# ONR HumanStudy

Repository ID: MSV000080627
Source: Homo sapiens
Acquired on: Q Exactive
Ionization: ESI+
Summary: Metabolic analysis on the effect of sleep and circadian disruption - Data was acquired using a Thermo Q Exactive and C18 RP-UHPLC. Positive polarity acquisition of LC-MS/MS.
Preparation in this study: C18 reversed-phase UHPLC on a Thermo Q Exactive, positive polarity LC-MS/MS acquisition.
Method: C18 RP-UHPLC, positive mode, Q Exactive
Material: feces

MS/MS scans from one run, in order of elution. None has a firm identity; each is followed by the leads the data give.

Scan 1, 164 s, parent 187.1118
55.935	8
86.060	4
90.948	5
105.935	6
107.049	8	C7H7O+ loss of C6H8
116.952	4
119.975	4
123.945	6
128.951	5
133.065	10	C9H9O+ loss of C4H6
145.065	43	C10H9O+ loss of C3H6
146.068	6
146.961	4
159.080	10	C11H11O+ loss of C2H4
163.940	9
164.984	6
181.951	6
187.112	100	precursor
Result: Composition C13H15O+; not identified further. A better scan would help confirm this. Confidence 0.97.

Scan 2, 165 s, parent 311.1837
95.085	25	C7H11+
99.044	23	C5H7O2+
107.049	64	C7H7O+
107.085	25	C8H11+
109.101	25	C8H13+
121.103	24	C9H13+
123.080	25
125.060	59	C7H9O2+
125.096	34
137.060	47	C8H9O2+
151.039	98	C8H7O3+
163.075	38	C10H11O2+
163.112	24	C11H15O+
209.117	100	C12H17O3+
248.900	43
266.910	23
293.179	23
311.187	38	precursor
Result: Ion formula probably C17H27O5+. Confidence 0.63.

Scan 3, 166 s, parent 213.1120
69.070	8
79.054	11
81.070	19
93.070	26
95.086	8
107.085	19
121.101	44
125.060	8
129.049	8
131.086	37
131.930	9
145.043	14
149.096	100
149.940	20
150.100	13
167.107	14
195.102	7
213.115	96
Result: Precursor loses CH2O2 to 167.107, CH2O2 + H2O to 149.096, C5H8O4 to 81.070. Tentative formulas, best first: C11H17O4+ (71% of fragment height). If right, neutral C11H16O4, [M+H]+. If C11H17O4+: fragments: 195.102 C11H15O3+, 167.107 C10H15O2+, 149.096 C10H13O+, 131.086 C10H11+, 125.060 C7H9O2+, 121.101 C9H13+, 107.085 C8H11+, 95.086 C7H11+, 93.070 C7H9+, 81.070 C6H9+, 79.054 C6H7+, 69.070 C5H9+. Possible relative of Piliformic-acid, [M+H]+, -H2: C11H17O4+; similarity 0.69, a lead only.

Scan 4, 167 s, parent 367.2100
95.050	6	C6H7O+
99.044	14	C5H7O2+
101.060	6	C5H9O2+
107.049	8	C7H7O+
107.086	7	C8H11+
109.066	6	C7H9O+
123.081	8
125.096	6
149.098	7
165.091	6	C10H13O2+
167.107	6	C10H15O2+
178.979	7
183.102	6	C10H15O3+
223.005	40
234.993	5
237.021	27
349.199	8	C20H29O5+ loss of H2O
367.210	100	precursor
Result: Ion C20H31O6+, likely [M+H]+ of C20H30O6; structure open. A better scan would help confirm this. Confidence 0.77.

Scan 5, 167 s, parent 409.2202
93.071	7	C7H9+
95.050	11	C6H7O+
97.066	7	C6H9O+
99.044	11	C5H7O2+
107.049	14	C7H7O+
107.085	10	C8H11+
109.066	8	C7H9O+
123.082	7
125.096	12
149.098	8
153.093	8
181.049	22	C9H9O4+
223.005	44
234.993	8
237.020	34
369.078	22
391.210	10	C20H32NaO6+ loss of H2O
409.221	100	precursor
Result: Ion C20H34NaO7+, likely [M+Na]+ of C20H34O7; structure open. A better scan would help confirm this. Confidence 0.79.

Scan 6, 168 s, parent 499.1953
95.050	4	C6H7O+
107.049	13	C7H7O+
109.066	2	C7H9O+
123.044	2	C7H7O2+
133.066	7
137.061	7
139.076	2	C8H11O2+
149.061	2	C9H9O2+
151.039	8	C8H7O3+
151.077	2
152.044	2
153.056	5
165.092	2	C10H13O2+
177.056	2	C10H9O3+
181.050	17	C9H9O4+
209.083	2	C11H13O4+
271.099	2	C16H15O4+
499.194	100	precursor
Result: Ion formula probably C25H32NaO9+. Another ion of the same compound would help confirm this. Confidence 0.65.

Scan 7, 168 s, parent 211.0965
105.033	62	C7H5O+ benzoyl
106.037	6
149.060	100	C9H9O2+ (piece *CCOC(=O)c1ccccc1)
150.063	13
Result: [M+H]+ of C11H14O4, probably 2-(2-Hydroxyethoxy)ethyl benzoate, O=C(OCCOCCO)c1ccccc1. Class: Benzene and substituted derivatives. Confidence 0.76.
Chance of each structure for C11H14O4 [M+H]+: 2-(2-Hydroxyethoxy)ethyl benzoate, O=C(OCCOCCO)c1ccccc1, p=0.76; something else, p=0.24

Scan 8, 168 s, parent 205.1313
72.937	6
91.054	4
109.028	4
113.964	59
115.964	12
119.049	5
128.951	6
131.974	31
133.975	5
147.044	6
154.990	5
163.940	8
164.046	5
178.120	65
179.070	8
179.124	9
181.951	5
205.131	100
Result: Composition C10H18N2NaO+; not identified further. A better scan would help confirm this.

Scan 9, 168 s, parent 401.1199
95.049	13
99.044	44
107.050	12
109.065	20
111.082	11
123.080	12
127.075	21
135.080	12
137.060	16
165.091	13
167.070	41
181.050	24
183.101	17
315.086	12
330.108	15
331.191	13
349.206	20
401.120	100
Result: By mass alone: 111.082 C7H11O+. Tentative formulas, best first: C21H21O8+ (90% of fragment height); C19H20F3O6+ (90% of fragment height); C16H21N2O10+ (86% of fragment height).

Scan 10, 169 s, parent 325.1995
72.081	4
81.034	6	C5H5O+
95.049	5	C6H7O+
97.065	4	C6H9O+
99.044	8	C5H7O2+
107.049	6	C7H7O+
107.085	5	C8H11+
109.065	4	C7H9O+
123.080	6
125.096	6
131.049	8	C9H7O+
137.060	8	C8H9O2+
163.075	10	C10H11O2+
181.049	71	C9H9O4+
182.053	14
262.877	9
280.887	5
325.197	100	precursor
Result: Ion formula probably C18H29O5+. A better scan would help confirm this. Confidence 0.67.

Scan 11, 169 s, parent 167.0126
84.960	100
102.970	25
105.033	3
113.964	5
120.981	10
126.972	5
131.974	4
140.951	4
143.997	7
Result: Reads as inorganic or metal-containing ion. Confidence 0.80.

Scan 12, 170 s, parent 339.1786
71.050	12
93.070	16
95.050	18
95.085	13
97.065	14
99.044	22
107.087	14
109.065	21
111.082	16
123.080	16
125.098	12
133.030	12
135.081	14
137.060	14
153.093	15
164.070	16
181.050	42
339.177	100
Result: By mass alone: 111.082 C7H11O+, 107.087 C8H11+, 93.070 C7H9+.

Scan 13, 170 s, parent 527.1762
140.047	3
153.054	6	C8H9O3+
155.070	4	C8H11O3+
181.049	100	C9H9O4+
182.053	11
185.081	15	C9H13O4+
199.060	6	C9H11O5+
325.091	5	C15H17O8+
Result: Tentatively COc1cc(C(=O)OCC2OC(Oc3cc(OC)c(OC)c(OC)c3)C(O)C(O)C2O)cc(OC)c1O or a related isomer (C24H30O13, [M+H]+). Class: Tannins. Confidence 0.53.
Chance of each structure for C24H30O13 [M+H]+: COc1cc(C(=O)OCC2OC(Oc3cc(OC)c(OC)c(OC)c3)C(O)C(O)C2O)cc(OC)c1O, p=0.12; COc1cc(OC)c(OC2OC(COC(=O)c3cc(OC)c(O)c(OC)c3)C(O)C(O)C2O)c(OC)c1 (in silico), p=0.04; something else, p=0.84

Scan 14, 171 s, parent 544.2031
153.055	5	C8H9O3+
155.070	4	C8H11O3+
181.049	100	C9H9O4+
182.053	11
185.081	20	C9H13O4+
199.060	9	C9H11O5+
325.091	5	C15H17O8+
343.102	3
Result: Tentatively COc1cc(C(=O)OCC2OC(Oc3cc(OC)c(OC)c(OC)c3)C(O)C(O)C2O)cc(OC)c1O or a related isomer (C24H30O13, [M+NH4]+). Class: Tannins. Confidence 0.53.
Chance of each structure for C24H30O13 [M+NH4]+: COc1cc(C(=O)OCC2OC(Oc3cc(OC)c(OC)c(OC)c3)C(O)C(O)C2O)cc(OC)c1O, p=0.38; something else, p=0.62

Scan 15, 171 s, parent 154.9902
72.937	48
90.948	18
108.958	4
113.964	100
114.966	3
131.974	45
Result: Reads as inorganic or metal-containing ion. Confidence 0.80.

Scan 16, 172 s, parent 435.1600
57.034	13	C3H5O+
75.044	12	C3H7O2+
89.061	13	C4H9O2+
93.055	24	C3H9O3+
95.050	8	C6H7O+
107.049	12	C7H7O+
132.044	12
133.086	10	C6H13O3+
167.070	60	C9H11O3+
181.049	100	C9H9O4+
182.056	8
187.078	13
205.089	8
233.080	48	C13H13O4+
234.087	8
263.095	10
387.151	8
417.163	16
Result: Ion C22H27O9+, likely [M+H]+ of C22H26O9; structure open. A better scan would help confirm this. Confidence 0.73.
Chance of each structure for C22H26O9 [M+H]+: Ciwujiatone, COc1cc(C(=O)C2COC(c3cc(OC)c(O)c(OC)c3)C2CO)cc(OC)c1O, p=0.32; something else, p=0.68

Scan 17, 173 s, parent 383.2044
71.049	15	C4H7O+
93.070	14	C7H9+
95.049	18	C6H7O+
99.044	41	C5H7O2+
107.085	15	C8H11+
109.065	23	C7H9O+
119.085	15	C9H11+
123.080	19
125.096	14
133.103	13	C10H13+
135.082	16
137.061	13
147.082	14
153.093	12
165.093	17
181.049	16	C9H9O4+
221.154	39	C14H21O2+
383.203	100	precursor
Result: Ion formula probably C20H31O7+. A better scan would help confirm this. Confidence 0.76.

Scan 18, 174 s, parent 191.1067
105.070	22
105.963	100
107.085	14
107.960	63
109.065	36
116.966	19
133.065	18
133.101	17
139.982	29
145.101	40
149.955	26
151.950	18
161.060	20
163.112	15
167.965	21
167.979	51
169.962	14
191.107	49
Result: Ion formula probably C12H15O2+. Much of the strong signal is not assigned to this ion.

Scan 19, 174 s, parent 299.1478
81.070	25	C6H9+
93.070	23	C7H9+
99.044	51	C5H7O2+
107.049	59	C7H7O+
133.101	58	C10H13+
137.096	25	C9H13O+
161.096	33	C11H13O+
189.091	27	C12H13O2+
197.891	23
205.122	31	C13H17O2+ loss of H7NaO4
223.133	58	C13H19O3+ loss of H5NaO3
225.116	22
247.132	39
253.880	38
261.041	27
265.143	100
283.153	60
299.146	88	precursor
Result: Ion formula probably C13H24NaO6+. The call may need more than this one scan. Confidence 0.57.

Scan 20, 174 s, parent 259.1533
57.034	23	C3H5O+
69.070	35	C5H9+
81.070	54	C6H9+
93.070	39	C7H9+
95.085	38	C7H11+
97.065	20	C6H9O+
97.101	26	C7H13+
107.085	18	C8H11+
121.101	73	C9H13+
123.117	44	C9H15+
133.101	24	C10H13+
139.112	100	C9H15O+
187.133	31	C10H19O3+ loss of C3H4O2
203.128	90	C10H19O4+ loss of C3H4O
207.138	32
225.148	89
243.159	36
259.153	70	precursor
Result: Ion C13H23O5+, likely [M+H]+ of C13H22O5; structure open. A better scan would help confirm this. Confidence 0.88.

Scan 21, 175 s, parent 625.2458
85.029	4
107.049	15	C7H7O+
108.054	4
127.040	4
133.066	5
151.041	6
155.072	5
167.072	4
181.049	100	C9H9O4+
182.053	11
191.073	4
193.089	5
199.063	6
205.047	10
265.143	11	C15H21O4+
343.107	4
447.353	4
Result: Tentatively COc1cc(C(=O)OCC2OC(OC3CC4(C)COC(C)(C3)C4(O)C=CC(C)=CC(=O)O)C(O)C(O)C2O)cc(OC)c1O or a related isomer (C30H40O14, [M+H]+). Confidence 0.60.
Chance of each structure for C30H40O14 [M+H]+: COc1cc(C(=O)OCC2OC(OC3CC4(C)COC(C)(C3)C4(O)C=CC(C)=CC(=O)O)C(O)C(O)C2O)cc(OC)c1O, p=0.60; something else, p=0.40

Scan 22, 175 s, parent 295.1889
93.070	14	C7H9+
95.085	18	C7H11+
99.044	19	C5H7O2+
107.086	13	C8H11+
109.065	16	C7H9O+
111.080	12	C7H11O+
123.081	12
125.060	13	C7H9O2+
135.081	21	C9H11O+
151.039	22	C8H7O3+
153.091	31	C9H13O2+
193.122	16	C12H17O2+
209.117	15	C12H17O3+ loss of C5H10O
211.133	23	C12H19O3+ loss of C5H8O
237.020	19
255.031	35
273.041	100
274.045	11
Result: Ion formula probably C17H27O4+. Confidence 0.53.
Chance of each structure for C17H26O4 [M+H]+: Phytuberin, CC(=O)OC(C)(C)C1CCC2(C)COC3(C)C=COC23C1, p=0.38; CC(=O)OC(C)(C)C1CCC2(C)OCC3(C)C=COC32C1, p=0.05; something else, p=0.57

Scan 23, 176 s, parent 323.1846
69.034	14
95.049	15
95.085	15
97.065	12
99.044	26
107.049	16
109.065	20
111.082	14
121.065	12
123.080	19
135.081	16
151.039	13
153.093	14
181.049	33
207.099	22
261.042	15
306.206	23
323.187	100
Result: By mass alone: 111.082 C7H11O+, 95.085 C7H11+.

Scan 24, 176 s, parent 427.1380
95.050	6	C6H7O+
99.044	12	C5H7O2+
107.087	6	C8H11+
109.065	7	C7H9O+
125.096	7
135.082	5
149.098	5
163.114	5
165.093	5
167.070	13	C9H11O3+
179.109	5
181.052	6
230.054	10
232.049	5
232.070	100
233.075	15
234.086	10
427.137	60	precursor
Result: Ion C21H24NaO8+, likely [M+Na]+ of C21H24O8; structure open. A better scan would help confirm this. Confidence 0.86.
Chance of each structure for C21H24O8 [M+Na]+: COC(=O)C=Cc1ccc(OC(CO)C(O)c2ccc(O)c(OC)c2)c(OC)c1, p=0.06; armaosigenin, COc1cc(C(O)C(CO)Oc2c(OC)cc(C=CC=O)cc2OC)ccc1O, p=0.04; something else, p=0.90

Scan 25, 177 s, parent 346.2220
59.050	100	C3H7O+
60.045	36
71.049	28	C4H7O+
81.070	16	C6H9+
85.065	16	C5H9O+
93.070	16	C7H9+
95.085	20	C7H11+
97.101	16	C7H13+
99.044	20	C5H7O2+
107.085	57	C8H11+
123.080	16
125.096	57
127.075	18	C7H11O2+
130.123	17
143.107	49	C8H15O2+
153.091	22	C9H13O2+
293.179	25
311.189	20
Result: Ion formula probably C17H32NO6+. Confidence 0.81.
